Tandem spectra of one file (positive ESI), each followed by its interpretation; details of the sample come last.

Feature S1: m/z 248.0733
major [over 50%]: m/z 248.0733 [precursor],162.0367 [C9H8NS+ (loss of C4H6O2)],87.0441 [C4H7O2+ (loss of C9H7NS)]
moderate [10 to 50%]: m/z 85.0843,84.0808 [C5H10N+ (loss of C8H4O2S)]
minor [up to 10%]: m/z 216.0252,155.0698,120.0802 [C8H10N+ (loss of C5H4O2S)],95.0035,93.8624,86.0318,85.0285 [C4H5O2+ (loss of C9H9NS)]
Annotation: Ion C13H14NO2S+, likely [M+H]+ of C13H13NO2S; structure open. Confidence 0.74. RT 407 s.

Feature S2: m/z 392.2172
major [over 50%]: m/z 183.1487 [C10H19N2O+],70.0655 [C4H8N+]
moderate [10 to 50%]: m/z 392.2166 [precursor],211.1436 [C11H19N2O2+ (loss of C9H11NO3)],86.0966 [C5H12N+]
minor [up to 10%]: m/z 304.0483,295.1646,290.1159,277.1541,249.1598,225.0209,200.7954,179.1786,179.1694,179.1323,134.0957,129.1022,124.0319,124.0156,116.0703 [C5H10NO2+],94.0837,86.8744,52.9583
Annotation: [M+H]+ of C20H29N3O5; a weak lead is Pro-Leu-Tyr, CC(C)CC(NC(=O)C1CCCN1)C(=O)NC(Cc1ccc(O)cc1)C(=O)O or something close to it. Confidence 0.52. RT 413 s.
Ranked candidates for C20H29N3O5 [M+H]+: Pro-Ile-Tyr, CCC(C)C(NC(=O)C1CCCN1)C(=O)NC(Cc1ccc(O)cc1)C(=O)O 25%; Pro-Leu-Tyr, CC(C)CC(NC(=O)C1CCCN1)C(=O)NC(Cc1ccc(O)cc1)C(=O)O 6%; something else 69%

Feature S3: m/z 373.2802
major [over 50%]: m/z 373.2799 [precursor],129.1019 [C6H13N2O+],84.0809 [C5H10N+]
moderate [10 to 50%]: m/z 197.1639 [C11H21N2O+ (loss of C7H16N2O3)],86.0965 [C5H12N+]
minor [up to 10%]: m/z 309.9376,304.8188,304.0472,245.1852 [C12H25N2O3+ (loss of C6H12N2O)],242.1855 [C12H24N3O2+ (loss of C6H13NO2)],226.8845,225.1600,224.1746,214.1910,189.1234,179.1927,179.1848,179.1757,179.1379,157.1666,157.1330,128.0070,115.0225,101.1073 [C5H13N2+],93.8926,72.0811 [C4H10N+]
Annotation: [M+H]+ of C18H36N4O4; a weak lead is Leu-Lys-Leu, CC(C)CC(N)C(=O)NC(CCCCN)C(=O)NC(CC(C)C)C(=O)O or something close to it. Class: Polypeptides. Confidence 0.52. RT 408 s.

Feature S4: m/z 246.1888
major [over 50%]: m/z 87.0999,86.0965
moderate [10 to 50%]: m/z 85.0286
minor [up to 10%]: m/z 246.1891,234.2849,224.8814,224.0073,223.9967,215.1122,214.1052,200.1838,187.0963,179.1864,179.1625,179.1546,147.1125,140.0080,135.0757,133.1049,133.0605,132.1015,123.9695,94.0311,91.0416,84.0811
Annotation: Fragments with one fitting formula: 86.0965 C5H12N+. Possible markers: 86.0965 (leucine or isoleucine immonium). RT 412 s.

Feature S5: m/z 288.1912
major [over 50%]: m/z 86.0965 [C5H12N+]
moderate [10 to 50%]: m/z 157.0968 [C7H13N2O2+ (loss of C6H13NO2)],144.0805 [C10H10N+ (loss of C3H16N2O4)],132.1017 [C6H14NO2+ (loss of C7H12N2O2)],129.1019 [C6H13N2O+ (loss of C7H13NO3)],72.0811 [C4H10N+]
minor [up to 10%]: m/z 271.1071,179.1866,179.1780,179.1687,179.1545,179.1278,175.1187,175.1071 [C7H15N2O3+ (loss of C6H11NO)],171.1124 [C8H15N2O2+ (loss of C5H11NO2)],171.0915 [C11H11N2+ (loss of C2H15NO4)],143.1177,132.8898,129.0557,126.9793,119.1478,118.0860 [C5H12NO2+ (loss of C8H14N2O2)],93.1001,87.9723,70.0655 [C4H8N+],69.0703,60.9520,60.0561
Annotation: [M+H]+ of C13H25N3O4; a weak lead is Ile-Gly-Val, CCC(C)C(N)C(=O)NCC(=O)NC(C(=O)O)C(C)C or something close to it. Confidence 0.54. RT 406 s.
Ranked candidates for C13H25N3O4 [M+H]+: Ile-Gly-Val, CCC(C)C(N)C(=O)NCC(=O)NC(C(=O)O)C(C)C 54%; Leu-Gly-Val, CC(C)CC(N)C(=O)NCC(=O)NC(C(=O)O)C(C)C 6%; something else 40%

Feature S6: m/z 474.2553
major [over 50%]: m/z 86.0965 [C5H12N+]
moderate [10 to 50%]: m/z 474.2549 [precursor],343.1602 [C14H23N4O6+ (loss of C6H13NO2)],228.1339 [C10H18N3O3+]
minor [up to 10%]: m/z 457.2289,456.2430,371.2265,326.1341,304.0403,247.1283 [C10H19N2O5+],230.0766 [C8H12N3O5+],229.1179 [C10H17N2O4+],224.9088,211.1076 [C10H15N2O3+],202.0818 [C7H12N3O4+],201.1228 [C9H17N2O3+],184.0710,183.1123 [C9H15N2O2+],179.2003,179.1914,179.1668,179.1591,179.1419,132.1014,123.9256,123.9191,72.0812 [C4H10N+],69.0703
Annotation: Best ion formula, uncertain: C20H36N5O8+. Confidence 0.67. RT 412 s.

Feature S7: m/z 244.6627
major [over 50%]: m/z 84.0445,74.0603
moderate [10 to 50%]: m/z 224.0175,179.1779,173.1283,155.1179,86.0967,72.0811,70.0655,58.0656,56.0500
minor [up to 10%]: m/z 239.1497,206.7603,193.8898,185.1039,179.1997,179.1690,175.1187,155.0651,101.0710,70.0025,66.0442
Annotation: Not annotated. RT 413 s.

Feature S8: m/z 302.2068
major [over 50%]: m/z 86.0965 [C5H12N+]
moderate [10 to 50%]: m/z 189.1229 [C8H17N2O3+ (loss of C6H11NO)],185.1280 [C9H17N2O2+ (loss of C5H11NO2)],157.1332 [C8H17N2O+ (loss of C6H11NO3)],118.0859 [C5H12NO2+ (loss of C9H16N2O2)]
minor [up to 10%]: m/z 302.2073 [precursor],171.1125,143.1176 [C7H15N2O+ (loss of C7H13NO3)],72.0811 [C4H10N+],70.0655 [C4H8N+],69.0702
Annotation: [M+H]+ of C14H27N3O4; a weak lead is Ala-Ile-Val, CCC(C)C(NC(=O)C(C)N)C(=O)NC(C(=O)O)C(C)C or something close to it. Confidence 0.57. RT 411 s.
Ranked candidates for C14H27N3O4 [M+H]+: Ala-Ile-Val, CCC(C)C(NC(=O)C(C)N)C(=O)NC(C(=O)O)C(C)C 57%; Ala-Leu-Val, CC(C)CC(NC(=O)C(C)N)C(=O)NC(C(=O)O)C(C)C 6%; something else 37%

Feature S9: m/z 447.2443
major [over 50%]: m/z 86.0965 [C5H12N+]
moderate [10 to 50%]: m/z 447.2438 [precursor],342.2014 [C16H28N3O5+ (loss of C3H7NO3)],229.1178 [C10H17N2O4+],219.1334 [C9H19N2O4+],201.1229 [C9H17N2O3+]
minor [up to 10%]: m/z 429.2333 [C19H33N4O7+ (loss of H2O)],334.1599,316.1494,314.2060,304.0541,223.9287,183.1124,69.0702
Annotation: [M+H]+ of C19H34N4O8; a weak lead is Asp-Leu-Leu-Ser, CC(C)CC(NC(=O)C(N)CC(=O)O)C(=O)NC(CC(C)C)C(=O)NC(CO)C(=O)O or something close to it. Confidence 0.52. RT 413 s.

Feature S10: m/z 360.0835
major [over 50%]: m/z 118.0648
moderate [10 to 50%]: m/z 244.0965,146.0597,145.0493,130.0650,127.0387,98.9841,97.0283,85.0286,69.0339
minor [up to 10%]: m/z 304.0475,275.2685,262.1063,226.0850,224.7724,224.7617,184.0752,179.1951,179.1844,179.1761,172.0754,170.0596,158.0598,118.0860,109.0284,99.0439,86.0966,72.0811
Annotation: Formula candidates: C14H19NO8P+, score 0.69; C15H19ClNO7+, score 0.13. If C14H19NO8P+: main product ions: 262.1063 C14H16NO4+, 184.0752 C12H10NO+, 172.0754 C11H10NO+, 170.0596 C11H8NO+, 158.0598 C10H8NO+, 146.0597 C9H8NO+, 145.0493 C6H9O4+, 130.0650 C9H8N+, 127.0387 C6H7O3+, 118.0860 C5H12NO2+, 118.0648 C8H8N+, 109.0284 C6H5O2+, 99.0439 C5H7O2+, 98.9841 H4O4P+, 97.0283 C5H5O2+, 86.0966 C5H12N+, 85.0286 C4H5O2+, 72.0811 C4H10N+, 69.0339 C4H5O+. RT 416 s.

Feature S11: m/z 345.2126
major [over 50%]: m/z 86.0965 [C5H12N+]
moderate [10 to 50%]: m/z 232.1282 [C9H18N3O4+ (loss of C6H11NO)],228.1338 [C10H18N3O3+ (loss of C5H11NO2)],200.1388 [C9H18N3O2+ (loss of C6H11NO3)],186.1233 [C8H16N3O2+ (loss of C7H13NO3)],183.1125 [C9H15N2O2+ (loss of C6H14N2O3)],84.0809 [C5H10N+],72.0811 [C4H10N+]
minor [up to 10%]: m/z 345.2125 [precursor],328.1859 [C15H26N3O5+ (loss of NH3)],282.1797 [C14H24N3O3+ (loss of CH5NO2)],265.1541,246.1437,229.1180,225.9640,215.1021 [C9H15N2O4+ (loss of C6H14N2O)],214.1181 [C9H16N3O3+ (loss of C6H13NO2)],211.1073 [C10H15N2O3+ (loss of C5H14N2O2)],198.0756 [C9H12NO4+ (loss of C6H17N3O)],179.1922,169.0967,166.0854,155.1173 [C8H15N2O+ (loss of C7H14N2O4)],152.0701,142.0860 [C7H12NO2+],141.1019 [C7H13N2O+],118.0860,87.0553 [C3H7N2O+]
Annotation: [M+H]+ of C15H28N4O5; a weak lead is Ile-Asn-Val, CCC(C)C(N)C(=O)NC(CC(N)=O)C(=O)NC(C(=O)O)C(C)C or something close to it. Confidence 0.52. RT 411 s.
Ranked candidates for C15H28N4O5 [M+H]+: Ile-Asn-Val, CCC(C)C(N)C(=O)NC(CC(N)=O)C(=O)NC(C(=O)O)C(C)C 38%; Leu-Asn-Val, CC(C)CC(N)C(=O)NC(CC(N)=O)C(=O)NC(C(=O)O)C(C)C 7%; something else 55%

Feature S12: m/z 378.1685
major [over 50%]: m/z 86.0965 [C5H12N+]
moderate [10 to 50%]: m/z 265.0843 [C9H17N2O5S+ (loss of C6H11NO)],229.1177 [C10H17N2O4+ (loss of C5H11NO2S)],201.1228 [C9H17N2O3+ (loss of C6H11NO3S)],150.0580 [C5H12NO2S+]
minor [up to 10%]: m/z 378.1692 [precursor],247.0742,219.0793,217.0813,205.0639,183.1121 [C9H15N2O2+ (loss of C6H13NO4S)],171.0762,157.1330,133.0315,104.0526 [C4H10NS+],75.9836,70.0654,69.0702,56.0500
Annotation: [M+H]+ of C15H27N3O6S; a weak lead is Ile-Asp-Met, CCC(C)C(N)C(=O)NC(CC(=O)O)C(=O)NC(CCSC)C(=O)O or something close to it. Class: Polypeptides. Confidence 0.50. RT 407 s.
Ranked candidates for C15H27N3O6S [M+H]+: Ile-Asp-Met, CCC(C)C(N)C(=O)NC(CC(=O)O)C(=O)NC(CCSC)C(=O)O 50%; something else 50%

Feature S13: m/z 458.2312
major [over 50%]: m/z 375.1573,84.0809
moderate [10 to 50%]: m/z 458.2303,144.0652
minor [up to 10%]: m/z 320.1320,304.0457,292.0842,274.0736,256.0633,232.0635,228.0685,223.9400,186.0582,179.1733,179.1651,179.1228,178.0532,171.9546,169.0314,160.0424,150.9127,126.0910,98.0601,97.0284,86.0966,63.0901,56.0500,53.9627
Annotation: Formula candidates: C21H36N3O6S+, score 0.37. Fragments with one fitting formula: 144.0652 C6H10NO3+, 97.0284 C5H5O2+, 84.0809 C5H10N+. Possible markers: 84.0809 (lysine or pipecolate immonium). RT 413 s.

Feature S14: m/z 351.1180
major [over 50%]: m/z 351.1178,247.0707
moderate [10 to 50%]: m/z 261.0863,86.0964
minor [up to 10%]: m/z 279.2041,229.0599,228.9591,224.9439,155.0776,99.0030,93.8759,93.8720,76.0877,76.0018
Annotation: Formula candidates: C16H19N2O7+, score 0.84. If right, neutral C16H18N2O7, [M+H]+. If C16H19N2O7+: fragment formulas: 261.0863 C13H13N2O4+, 247.0707 C12H11N2O4+, 229.0599 C12H9N2O3+, 86.0964 C5H12N+. RT 408 s.

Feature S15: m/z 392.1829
major [over 50%]: m/z 243.1335 [C11H19N2O4+ (loss of C5H11NO2S)],86.0966 [C5H12N+],70.0655 [C4H8N+]
moderate [10 to 50%]: m/z 392.1808 [precursor],261.0900 [C10H17N2O4S+ (loss of C6H13NO2)],227.1022 [C10H15N2O4+ (loss of C6H15NO2S)],215.1387 [C10H19N2O3+ (loss of C6H11NO3S)],199.1075 [C9H15N2O3+ (loss of C7H15NO3S)],150.0582 [C5H12NO2S+]
minor [up to 10%]: m/z 304.0471,279.1005 [C10H19N2O5S+ (loss of C6H11NO)],277.1179 [C14H17N2O4+ (loss of C2H13NO2S)],243.0798,231.1124,213.0867,203.0838,190.1265 [C9H20NOS+],179.1819,179.1736,167.0811 [C8H11N2O2+],166.0859,155.0720,120.0805,104.0528 [C4H10NS+],102.0548 [C4H8NO2+],87.0998,84.0448,69.0703
Annotation: Ion C16H30N3O6S+, likely [M+H]+ of C16H29N3O6S; structure open. Confidence 0.81. RT 417 s.
Ranked candidates for C16H29N3O6S [M+H]+: Ile-Glu-Met, CCC(C)C(N)C(=O)NC(CCC(=O)O)C(=O)NC(CCSC)C(=O)O 47%; something else 53%

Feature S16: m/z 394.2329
major [over 50%]: m/z 213.1592 [C11H21N2O2+ (loss of C9H11NO3)],185.1644 [C10H21N2O+],86.0965 [C5H12N+]
moderate [10 to 50%]: m/z 182.0808 [C9H12NO3+],72.0811 [C4H10N+]
minor [up to 10%]: m/z 394.2325 [precursor],281.1483 [C14H21N2O4+ (loss of C6H11NO)],256.2822,238.1399,179.1851,179.1760,179.1406,165.0546,136.0753,135.0799,120.0806,99.9861,73.0100,70.0656,69.0703,61.0761,56.0188
Annotation: [M+H]+ of C20H31N3O5; a weak lead is Leu-Val-Tyr, CC(C)CC(N)C(=O)NC(C(=O)NC(Cc1ccc(O)cc1)C(=O)O)C(C)C or something close to it. Confidence 0.52. RT 416 s.
Ranked candidates for C20H31N3O5 [M+H]+: Leu-Val-Tyr, CC(C)CC(N)C(=O)NC(C(=O)NC(Cc1ccc(O)cc1)C(=O)O)C(C)C 41%; Ile-Val-Tyr, CCC(C)C(N)C(=O)NC(C(=O)NC(Cc1ccc(O)cc1)C(=O)O)C(C)C 12%; something else 47%

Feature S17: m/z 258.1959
major [over 50%]: m/z 258.1959 [precursor]
moderate [10 to 50%]: m/z 134.0960 [C9H12N+ (loss of C7H12N2)],123.0914 [C7H11N2+ (loss of C9H13N)],98.0963 [C6H12N+ (loss of C10H12N2)],86.0965 [C5H12N+ (loss of C11H12N2)]
minor [up to 10%]: m/z 231.1851 [C15H23N2+ (loss of HCN)],198.0911,179.1811,179.1716,179.1622,179.1539 [C11H19N2+ (loss of C5H5N)],156.0766,135.0729,129.1019,110.0710 [C5H8N3+ (loss of C11H16)],84.0809 [C5H10N+ (loss of C11H14N2)],75.9780,69.0701 [C5H9+ (loss of C11H15N3)]
Annotation: Best ion formula, uncertain: C16H24N3+. Confidence 0.78. RT 415 s.

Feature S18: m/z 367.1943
major [over 50%]: m/z 367.1940 [precursor],72.0810 [C4H10N+]
moderate [10 to 50%]: m/z 254.1103 [C9H17N3NaO4+ (loss of C6H11NO)],155.0422 [C4H8N2NaO3+],84.0809 [C5H10N+],76.0396 [C2H6NO2+]
minor [up to 10%]: m/z 304.7576,304.0515,304.0338,299.3596,278.3301,237.0840,236.1000,208.1048 [C8H15N3NaO2+ (loss of C7H13NO3)],179.1945,179.1859,179.1774,179.1632,179.1498,159.0914,130.0648,129.1017 [C6H13N2O+],102.0547 [C4H8NO2+],101.1073,84.0443,75.9785,56.0500,55.0547 [C4H7+]
Annotation: Ion C15H28N4NaO5+, likely [M+Na]+ of C15H28N4O5; structure open. Another ion of the same compound would help confirm this. Confidence 0.90. RT 414 s.

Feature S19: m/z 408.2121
major [over 50%]: m/z 261.1591 [C15H21N2O2+ (loss of C5H9NO4)],233.1643 [C14H21N2O+ (loss of C6H9NO5)],120.0805 [C8H10N+],86.0965 [C5H12N+]
moderate [10 to 50%]: m/z 408.2121 [precursor],148.0600 [C5H10NO4+]
minor [up to 10%]: m/z 284.8328,155.0754,135.0859,130.0497,93.8657,78.9353,69.0702,64.0312,57.9556
Annotation: Ion C20H30N3O6+, likely [M+H]+ of C20H29N3O6; structure open. Confidence 0.99. RT 409 s.
Ranked candidates for C20H29N3O6 [M+H]+: Leu-Phe-Glu, CC(C)CC(N)C(=O)NC(Cc1ccccc1)C(=O)NC(CCC(=O)O)C(=O)O 28%; Ile-Phe-Glu, CCC(C)C(N)C(=O)NC(Cc1ccccc1)C(=O)NC(CCC(=O)O)C(=O)O 17%; something else 55%

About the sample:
Study design: Untargeted comparative metabolomics of C. elegans wild type and hacl-1 alpha-oxidation mutants, including citronellic acid supplementation and cyclopropane-lipid-deficient bacterial diet. These runs are pooled samples used for MS/MS acquisition.
Run type: pooled QC
Method: positive ionization, MS/MS, C18 HPLC-HRMS
Dataset: Comparative metabolomics with Metaboseek reveals functions of peroxisomal alpha-oxidation in C. elegans
